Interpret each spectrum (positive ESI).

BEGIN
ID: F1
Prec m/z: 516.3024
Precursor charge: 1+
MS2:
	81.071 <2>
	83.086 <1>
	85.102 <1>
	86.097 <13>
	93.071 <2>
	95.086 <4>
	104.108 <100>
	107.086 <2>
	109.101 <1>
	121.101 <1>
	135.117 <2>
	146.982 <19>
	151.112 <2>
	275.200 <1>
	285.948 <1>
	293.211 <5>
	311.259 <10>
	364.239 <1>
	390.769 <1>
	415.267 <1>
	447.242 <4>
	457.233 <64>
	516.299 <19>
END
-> By mass alone: 104.108 C5H14NO+, 86.097 C5H12N+. Often a marker: 104.108 (choline); isomers are possible. No formula scored well. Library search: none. Eluted at 9.0 min.

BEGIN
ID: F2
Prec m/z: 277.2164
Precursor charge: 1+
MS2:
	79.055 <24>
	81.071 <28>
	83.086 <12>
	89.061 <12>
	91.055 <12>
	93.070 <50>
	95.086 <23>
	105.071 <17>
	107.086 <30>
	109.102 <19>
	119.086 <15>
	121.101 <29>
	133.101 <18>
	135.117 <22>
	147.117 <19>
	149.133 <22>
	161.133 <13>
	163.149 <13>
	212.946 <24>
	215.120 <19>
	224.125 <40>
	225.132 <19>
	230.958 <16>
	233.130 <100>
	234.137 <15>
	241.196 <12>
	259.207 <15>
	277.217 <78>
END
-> Composition C18H29O2+; not identified further. Eluted at 9.0 min.
Fragment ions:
79.055 C6H7+
81.071 C6H9+
83.086 C6H11+
91.055 C7H7+
93.070 C7H9+
95.086 C7H11+
105.071 C8H9+
107.086 C8H11+
109.102 C8H13+
119.086 C9H11+
121.101 C9H13+
133.101 C10H13+
135.117 C10H15+
147.117 C11H15+
149.133 C11H17+
161.133 C12H17+
163.149 C12H19+
241.196 C18H25+
259.207 C18H27O+
277.217 C18H29O2+ (precursor)

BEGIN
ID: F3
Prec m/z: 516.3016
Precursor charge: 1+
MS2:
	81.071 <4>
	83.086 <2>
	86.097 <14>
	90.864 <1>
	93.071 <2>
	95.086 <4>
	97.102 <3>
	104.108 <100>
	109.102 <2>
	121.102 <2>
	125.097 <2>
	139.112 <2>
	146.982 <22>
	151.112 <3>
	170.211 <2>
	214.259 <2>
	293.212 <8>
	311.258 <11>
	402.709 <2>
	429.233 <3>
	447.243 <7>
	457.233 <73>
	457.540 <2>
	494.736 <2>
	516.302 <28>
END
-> By mass alone: 104.108 C5H14NO+, 86.097 C5H12N+. Often a marker: 104.108 (choline); isomers are possible. No formula scored well. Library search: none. Eluted at 9.0 min.

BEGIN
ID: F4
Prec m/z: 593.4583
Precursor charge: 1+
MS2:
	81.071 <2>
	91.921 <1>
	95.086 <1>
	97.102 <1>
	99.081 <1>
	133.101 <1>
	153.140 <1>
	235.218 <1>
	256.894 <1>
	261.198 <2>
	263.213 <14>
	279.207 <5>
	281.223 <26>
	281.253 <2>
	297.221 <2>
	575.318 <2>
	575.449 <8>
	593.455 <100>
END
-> Losses from the precursor: H2O to 575.449. By mass alone: 99.081 C6H11O+, 95.086 C7H11+, 81.071 C6H9+. No formula scored well. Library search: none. Eluted at 9.0 min.

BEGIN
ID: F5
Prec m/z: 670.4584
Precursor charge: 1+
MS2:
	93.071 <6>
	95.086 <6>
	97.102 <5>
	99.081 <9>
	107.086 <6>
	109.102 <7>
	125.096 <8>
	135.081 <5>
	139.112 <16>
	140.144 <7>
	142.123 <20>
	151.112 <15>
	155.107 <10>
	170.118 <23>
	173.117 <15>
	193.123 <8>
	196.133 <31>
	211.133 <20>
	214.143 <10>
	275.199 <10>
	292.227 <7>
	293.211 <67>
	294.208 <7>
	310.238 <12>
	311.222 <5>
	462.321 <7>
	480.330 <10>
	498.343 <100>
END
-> By mass alone: 140.144 C9H18N+, 135.081 C9H11O+, 125.096 C8H13O+, 109.102 C8H13+, 107.086 C8H11+, 99.081 C6H11O+, 97.102 C7H13+, 95.086 C7H11+, 93.071 C7H9+. No formula scored well. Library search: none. Eluted at 9.1 min.

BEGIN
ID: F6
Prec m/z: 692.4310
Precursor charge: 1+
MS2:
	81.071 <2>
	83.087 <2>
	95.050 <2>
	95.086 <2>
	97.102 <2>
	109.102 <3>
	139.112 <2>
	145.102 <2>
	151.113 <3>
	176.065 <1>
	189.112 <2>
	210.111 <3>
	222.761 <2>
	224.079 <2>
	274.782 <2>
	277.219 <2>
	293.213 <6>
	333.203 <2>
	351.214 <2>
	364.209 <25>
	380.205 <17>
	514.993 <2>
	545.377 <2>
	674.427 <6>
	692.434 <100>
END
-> By mass alone: 151.113 C10H15O+, 145.102 C11H13+, 139.112 C9H15O+, 109.102 C8H13+, 97.102 C7H13+, 95.086 C7H11+, 95.050 C6H7O+, 83.087 C6H11+, 81.071 C6H9+. No formula scored well. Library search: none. Eluted at 9.1 min.

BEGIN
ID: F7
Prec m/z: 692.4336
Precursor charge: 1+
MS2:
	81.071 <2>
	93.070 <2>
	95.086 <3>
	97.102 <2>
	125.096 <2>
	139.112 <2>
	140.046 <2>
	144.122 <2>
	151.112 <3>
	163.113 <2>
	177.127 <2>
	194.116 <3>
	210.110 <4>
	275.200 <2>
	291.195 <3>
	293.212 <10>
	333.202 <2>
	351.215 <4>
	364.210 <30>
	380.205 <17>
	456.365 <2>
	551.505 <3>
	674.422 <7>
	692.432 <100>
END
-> By mass alone: 163.113 C11H15O+, 140.046 C5H6N3O2+, 139.112 C9H15O+, 95.086 C7H11+, 93.070 C7H9+, 81.071 C6H9+. No formula scored well. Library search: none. Eluted at 9.1 min.

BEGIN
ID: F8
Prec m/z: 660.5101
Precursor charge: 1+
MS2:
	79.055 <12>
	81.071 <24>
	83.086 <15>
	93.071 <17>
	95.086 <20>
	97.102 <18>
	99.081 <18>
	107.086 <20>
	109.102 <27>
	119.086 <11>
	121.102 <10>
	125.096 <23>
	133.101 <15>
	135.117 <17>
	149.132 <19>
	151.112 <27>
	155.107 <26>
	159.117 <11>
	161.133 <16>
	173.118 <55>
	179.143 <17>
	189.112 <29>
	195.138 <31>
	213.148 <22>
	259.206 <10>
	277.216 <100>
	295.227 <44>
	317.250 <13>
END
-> By mass alone: 161.133 C12H17+, 159.117 C12H15+, 149.132 C11H17+, 135.117 C10H15+, 133.101 C10H13+, 121.102 C9H13+, 119.086 C9H11+, 109.102 C8H13+, 107.086 C8H11+, 99.081 C6H11O+, 97.102 C7H13+, 95.086 C7H11+, 93.071 C7H9+, 83.086 C6H11+, 81.071 C6H9+, 79.055 C6H7+. Candidate ion formulas, none certain: C42H66N3O3+, score 0.11. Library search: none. Eluted at 9.1 min.

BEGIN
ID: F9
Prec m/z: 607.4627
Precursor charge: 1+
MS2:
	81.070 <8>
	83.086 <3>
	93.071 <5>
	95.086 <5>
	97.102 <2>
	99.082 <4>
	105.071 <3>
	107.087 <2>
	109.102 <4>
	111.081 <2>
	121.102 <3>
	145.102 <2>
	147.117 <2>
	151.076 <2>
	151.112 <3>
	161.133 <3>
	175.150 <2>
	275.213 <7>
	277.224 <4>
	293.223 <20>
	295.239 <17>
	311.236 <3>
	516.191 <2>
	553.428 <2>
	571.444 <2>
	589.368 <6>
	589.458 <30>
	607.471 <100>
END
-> By mass alone: 161.133 C12H17+, 151.076 C9H11O2+, 147.117 C11H15+, 145.102 C11H13+, 121.102 C9H13+, 111.081 C7H11O+, 109.102 C8H13+, 107.087 C8H11+, 105.071 C8H9+, 99.082 C6H11O+, 97.102 C7H13+, 95.086 C7H11+, 93.071 C7H9+, 83.086 C6H11+, 81.070 C6H9+. No formula scored well. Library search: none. Eluted at 9.2 min.

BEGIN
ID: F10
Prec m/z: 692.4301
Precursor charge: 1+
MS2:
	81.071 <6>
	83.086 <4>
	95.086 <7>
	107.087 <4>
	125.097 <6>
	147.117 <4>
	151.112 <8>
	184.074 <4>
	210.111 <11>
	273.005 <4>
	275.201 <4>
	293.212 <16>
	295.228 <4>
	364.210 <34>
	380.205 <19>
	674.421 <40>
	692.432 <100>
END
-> Losses from the precursor: H2O to 674.421. By mass alone: 147.117 C11H15+, 125.097 C8H13O+, 107.087 C8H11+, 95.086 C7H11+, 83.086 C6H11+, 81.071 C6H9+. No formula scored well. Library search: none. Eluted at 9.2 min.

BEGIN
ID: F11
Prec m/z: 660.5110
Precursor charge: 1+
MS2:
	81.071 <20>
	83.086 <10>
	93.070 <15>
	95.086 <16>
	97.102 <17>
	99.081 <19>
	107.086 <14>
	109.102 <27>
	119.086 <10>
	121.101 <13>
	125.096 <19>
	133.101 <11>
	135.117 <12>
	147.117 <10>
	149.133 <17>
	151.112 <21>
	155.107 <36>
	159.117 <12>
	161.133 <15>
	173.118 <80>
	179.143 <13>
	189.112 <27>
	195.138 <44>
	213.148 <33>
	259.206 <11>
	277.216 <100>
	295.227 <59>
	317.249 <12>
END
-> By mass alone: 161.133 C12H17+, 159.117 C12H15+, 149.133 C11H17+, 147.117 C11H15+, 135.117 C10H15+, 133.101 C10H13+, 121.101 C9H13+, 119.086 C9H11+, 109.102 C8H13+, 107.086 C8H11+, 99.081 C6H11O+, 97.102 C7H13+, 95.086 C7H11+, 93.070 C7H9+, 83.086 C6H11+, 81.071 C6H9+. Candidate ion formulas, none certain: C40H71NO4P+, score 0.13. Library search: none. Eluted at 9.2 min.

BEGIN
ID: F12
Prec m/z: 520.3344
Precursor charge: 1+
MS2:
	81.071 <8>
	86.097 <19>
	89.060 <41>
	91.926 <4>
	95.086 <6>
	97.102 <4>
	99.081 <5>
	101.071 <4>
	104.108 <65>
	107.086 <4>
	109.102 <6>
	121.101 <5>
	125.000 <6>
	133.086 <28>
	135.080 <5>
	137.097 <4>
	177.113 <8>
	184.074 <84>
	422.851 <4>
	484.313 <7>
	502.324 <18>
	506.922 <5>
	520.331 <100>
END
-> Losses from the precursor: H2O to 502.324. By mass alone: 121.101 C9H13+, 109.102 C8H13+, 104.108 C5H14NO+, 99.081 C6H11O+, 97.102 C7H13+, 95.086 C7H11+, 89.060 C4H9O2+, 86.097 C5H12N+, 81.071 C6H9+. Often a marker: 104.108 (choline), 89.060 (polyethylene glycol unit); isomers are possible. No formula scored well. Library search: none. Eluted at 9.3 min.

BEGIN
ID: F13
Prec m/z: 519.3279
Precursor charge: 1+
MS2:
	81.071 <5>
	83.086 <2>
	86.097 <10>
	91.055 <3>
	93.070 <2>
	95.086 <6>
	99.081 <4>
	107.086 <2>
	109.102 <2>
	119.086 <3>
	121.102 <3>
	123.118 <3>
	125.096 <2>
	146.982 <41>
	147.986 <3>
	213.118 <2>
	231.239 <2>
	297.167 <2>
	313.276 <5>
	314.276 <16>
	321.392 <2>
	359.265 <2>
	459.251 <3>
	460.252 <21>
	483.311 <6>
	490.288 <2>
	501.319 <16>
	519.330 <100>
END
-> Tentatively the lipid LPC 16:0 (C24H50NO7P, [M+Na]+). The selected precursor is its M+1 isotope peak. Eluted at 9.3 min.

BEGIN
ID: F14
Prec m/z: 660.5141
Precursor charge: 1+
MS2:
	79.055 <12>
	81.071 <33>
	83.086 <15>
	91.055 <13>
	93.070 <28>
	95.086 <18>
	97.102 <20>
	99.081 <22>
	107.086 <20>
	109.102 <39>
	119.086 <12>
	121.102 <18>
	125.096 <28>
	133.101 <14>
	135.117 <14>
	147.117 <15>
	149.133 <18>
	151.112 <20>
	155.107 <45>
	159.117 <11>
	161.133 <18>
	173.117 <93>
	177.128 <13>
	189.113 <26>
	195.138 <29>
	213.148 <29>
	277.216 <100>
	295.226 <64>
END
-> By mass alone: 161.133 C12H17+, 159.117 C12H15+, 149.133 C11H17+, 147.117 C11H15+, 135.117 C10H15+, 133.101 C10H13+, 121.102 C9H13+, 119.086 C9H11+, 109.102 C8H13+, 107.086 C8H11+, 99.081 C6H11O+, 97.102 C7H13+, 95.086 C7H11+, 93.070 C7H9+, 91.055 C7H7+, 83.086 C6H11+, 81.071 C6H9+, 79.055 C6H7+. No formula scored well. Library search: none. Eluted at 9.3 min.

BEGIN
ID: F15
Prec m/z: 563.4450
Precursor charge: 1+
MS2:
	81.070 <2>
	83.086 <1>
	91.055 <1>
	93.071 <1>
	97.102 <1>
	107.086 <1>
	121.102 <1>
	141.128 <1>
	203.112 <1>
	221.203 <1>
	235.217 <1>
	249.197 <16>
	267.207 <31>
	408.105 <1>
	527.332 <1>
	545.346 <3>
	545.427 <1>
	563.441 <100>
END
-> By mass alone: 81.070 C6H9+. Candidate ion formulas, none certain: C33H59N2O5+, score 0.09. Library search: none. Eluted at 9.3 min.

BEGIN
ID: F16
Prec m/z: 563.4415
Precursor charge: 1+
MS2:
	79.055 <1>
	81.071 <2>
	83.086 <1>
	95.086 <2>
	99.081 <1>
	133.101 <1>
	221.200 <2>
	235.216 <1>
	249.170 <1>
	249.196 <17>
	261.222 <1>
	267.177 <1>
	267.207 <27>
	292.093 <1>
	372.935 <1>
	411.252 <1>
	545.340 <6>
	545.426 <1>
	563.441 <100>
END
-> By mass alone: 95.086 C7H11+, 81.071 C6H9+. No formula scored well. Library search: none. Eluted at 9.3 min.

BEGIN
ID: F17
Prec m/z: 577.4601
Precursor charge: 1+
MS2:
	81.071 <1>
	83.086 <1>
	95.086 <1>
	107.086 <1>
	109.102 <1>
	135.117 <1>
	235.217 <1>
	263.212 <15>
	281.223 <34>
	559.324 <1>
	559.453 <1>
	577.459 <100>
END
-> Candidate ion formulas, none certain: C34H61N2O5+, score 0.31. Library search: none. Eluted at 9.3 min.

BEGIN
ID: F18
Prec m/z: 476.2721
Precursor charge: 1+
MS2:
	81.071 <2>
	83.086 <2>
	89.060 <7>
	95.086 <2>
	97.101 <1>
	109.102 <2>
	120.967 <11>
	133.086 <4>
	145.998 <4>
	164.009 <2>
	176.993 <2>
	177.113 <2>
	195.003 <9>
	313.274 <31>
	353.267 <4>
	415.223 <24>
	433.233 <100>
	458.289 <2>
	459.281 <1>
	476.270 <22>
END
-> Tentatively the lipid LPE 16:0 (C21H44NO7P, [M+Na]+). Eluted at 9.4 min.
Fragment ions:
89.060 C4H9O2+
133.086 C6H13O3+
195.003 C3H9NaO6P+
313.274 C19H37O3+
415.223 C19H37NaO6P+
433.233 C19H39NaO7P+

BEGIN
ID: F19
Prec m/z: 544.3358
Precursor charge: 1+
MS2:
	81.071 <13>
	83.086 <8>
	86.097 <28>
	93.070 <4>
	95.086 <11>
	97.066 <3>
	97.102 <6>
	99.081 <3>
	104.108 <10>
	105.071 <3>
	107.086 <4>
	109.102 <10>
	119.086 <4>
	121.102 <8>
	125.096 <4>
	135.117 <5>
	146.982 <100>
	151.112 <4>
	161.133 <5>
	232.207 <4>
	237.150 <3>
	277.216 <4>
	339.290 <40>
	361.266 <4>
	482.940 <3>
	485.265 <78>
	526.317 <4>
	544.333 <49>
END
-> Probably LPC 18:1, C26H52NO7P, as [M+Na]+. Eluted at 9.5 min.
Fragment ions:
81.071 C6H9+
83.086 C6H11+
86.097 C5H12N+
95.086 C7H11+
97.102 C7H13+
104.108 C5H14NO+
107.086 C8H11+
109.102 C8H13+
121.102 C9H13+
125.096 C8H13O+
135.117 C10H15+
146.982 C2H5NaO4P+
161.133 C12H17+
232.207 C16H26N+
485.265 C23H43NaO7P+
544.333 C26H52NNaO7P+ (precursor)

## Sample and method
Source: Mus musculus
Acquired on: Q Exactive
Method: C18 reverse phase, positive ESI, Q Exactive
Extract: methanol-water (4:1)
Material: feces
Health: healthy
Treatment: iron-enriched diet (0.6% Fe)
Time: day 75
Title: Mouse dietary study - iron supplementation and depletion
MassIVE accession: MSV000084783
